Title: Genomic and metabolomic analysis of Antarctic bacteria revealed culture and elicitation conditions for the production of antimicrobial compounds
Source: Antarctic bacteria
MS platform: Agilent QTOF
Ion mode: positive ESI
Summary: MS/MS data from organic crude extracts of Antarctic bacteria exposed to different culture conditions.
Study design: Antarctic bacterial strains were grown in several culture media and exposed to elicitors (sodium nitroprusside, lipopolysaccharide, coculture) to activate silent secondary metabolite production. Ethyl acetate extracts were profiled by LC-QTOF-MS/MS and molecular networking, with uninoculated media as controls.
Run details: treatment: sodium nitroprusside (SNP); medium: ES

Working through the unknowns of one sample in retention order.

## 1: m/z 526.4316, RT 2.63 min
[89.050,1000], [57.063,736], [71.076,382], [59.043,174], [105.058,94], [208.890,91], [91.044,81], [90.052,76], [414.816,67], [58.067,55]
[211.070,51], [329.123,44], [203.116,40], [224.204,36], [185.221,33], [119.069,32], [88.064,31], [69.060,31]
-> Ion formula probably C27H60NO8+. This scan alone may not settle the call. Much of the strong signal is not assigned to this ion.

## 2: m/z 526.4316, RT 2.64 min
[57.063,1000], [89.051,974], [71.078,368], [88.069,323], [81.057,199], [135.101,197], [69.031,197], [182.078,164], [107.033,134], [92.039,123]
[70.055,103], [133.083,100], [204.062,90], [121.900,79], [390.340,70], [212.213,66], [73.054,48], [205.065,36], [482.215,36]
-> Ion formula probably C27H60NO8+. This scan alone may not settle the call. Much of the strong signal is not assigned to this ion.

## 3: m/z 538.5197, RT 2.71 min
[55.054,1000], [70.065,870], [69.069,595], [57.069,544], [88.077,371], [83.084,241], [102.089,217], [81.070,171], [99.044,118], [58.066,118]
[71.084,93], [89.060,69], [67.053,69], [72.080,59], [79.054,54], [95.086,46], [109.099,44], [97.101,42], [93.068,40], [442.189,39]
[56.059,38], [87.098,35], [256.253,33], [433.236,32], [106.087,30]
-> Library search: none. Formula candidates: C34H68NO3+, score 0.54. If right, neutral C34H67NO3, [M+H]+. If C34H68NO3+: peaks explained: 109.099 C8H13+, 99.044 C5H7O2+, 97.101 C7H13+, 95.086 C7H11+, 88.077 C4H10NO+, 83.084 C6H11+, 81.070 C6H9+, 79.054 C6H7+, 72.080 C4H10N+, 71.084 C5H11+, 70.065 C4H8N+, 69.069 C5H9+, 67.053 C5H7+, 58.066 C3H8N+, 57.069 C4H9+, 55.054 C4H7+.

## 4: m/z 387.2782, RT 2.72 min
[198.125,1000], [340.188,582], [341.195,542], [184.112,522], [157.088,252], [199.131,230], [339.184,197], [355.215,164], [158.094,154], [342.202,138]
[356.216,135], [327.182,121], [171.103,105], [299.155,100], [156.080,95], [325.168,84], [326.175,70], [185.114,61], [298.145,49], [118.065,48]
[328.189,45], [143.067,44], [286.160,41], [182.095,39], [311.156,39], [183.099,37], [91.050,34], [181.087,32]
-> Ion formula probably C27H35N2+. Much of the strong signal is not assigned to this ion.

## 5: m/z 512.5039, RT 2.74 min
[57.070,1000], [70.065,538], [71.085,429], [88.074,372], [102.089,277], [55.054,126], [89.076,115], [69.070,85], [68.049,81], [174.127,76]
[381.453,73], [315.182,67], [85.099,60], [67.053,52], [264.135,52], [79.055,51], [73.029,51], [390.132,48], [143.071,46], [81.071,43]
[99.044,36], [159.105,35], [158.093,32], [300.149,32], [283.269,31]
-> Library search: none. Formula candidates: C32H66NO3+, score 0.46. Low-mass fragments fit 88.074 C4H10NO+, 85.099 C6H13+, 79.055 C6H7+, 73.029 C3H5O2+, 71.085 C5H11+, 70.065 C4H8N+, 69.070 C5H9+, 57.070 C4H9+, 55.054 C4H7+. Commonly read as 70.065 (proline immonium), though other structures fit.

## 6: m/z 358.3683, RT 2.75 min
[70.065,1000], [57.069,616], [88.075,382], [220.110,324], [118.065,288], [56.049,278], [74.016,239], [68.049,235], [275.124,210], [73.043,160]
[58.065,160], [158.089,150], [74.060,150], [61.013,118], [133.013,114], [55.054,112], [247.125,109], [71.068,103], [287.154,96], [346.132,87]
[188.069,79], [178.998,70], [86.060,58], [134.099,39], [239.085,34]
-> Ion formula probably C22H48NO2+.
Assigned peaks: m/z 55.054 C4H7+ | m/z 56.049 C3H6N+ | m/z 57.069 C4H9+ | m/z 58.065 C3H8N+ | m/z 68.049 C4H6N+ | m/z 70.065 C4H8N+ | m/z 74.060 C3H8NO+ | m/z 86.060 C4H8NO+ | m/z 88.075 C4H10NO+

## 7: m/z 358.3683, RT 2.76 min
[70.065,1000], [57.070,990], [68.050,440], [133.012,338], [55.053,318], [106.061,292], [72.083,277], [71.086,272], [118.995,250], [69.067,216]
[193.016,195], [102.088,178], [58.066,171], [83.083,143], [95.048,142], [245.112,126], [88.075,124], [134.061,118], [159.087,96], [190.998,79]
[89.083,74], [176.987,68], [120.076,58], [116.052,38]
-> Ion formula probably C22H48NO2+.
Ranked candidates: Stearyldiethanolamine, CCCCCCCCCCCCCCCCCCN(CCO)CCO as [M+H]+ 0.11 | Butyl stearate, CCCCCCCCCCCCCCCCCC(=O)OCCCC as [M+NH4]+ 0.04 | other 0.85
Assigned peaks: m/z 55.053 C4H7+ | m/z 57.070 C4H9+ | m/z 58.066 C3H8N+ | m/z 68.050 C4H6N+ | m/z 70.065 C4H8N+ | m/z 71.086 C5H11+ | m/z 88.075 C4H10NO+

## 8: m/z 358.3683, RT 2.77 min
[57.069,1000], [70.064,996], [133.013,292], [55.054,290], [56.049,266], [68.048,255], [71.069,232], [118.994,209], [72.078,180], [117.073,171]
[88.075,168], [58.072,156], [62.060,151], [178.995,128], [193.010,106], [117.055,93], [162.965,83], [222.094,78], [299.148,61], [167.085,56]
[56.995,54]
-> Ion formula probably C22H48NO2+. Likely class: Fatty Acyls.
Assigned peaks: m/z 55.054 C4H7+ | m/z 57.069 C4H9+
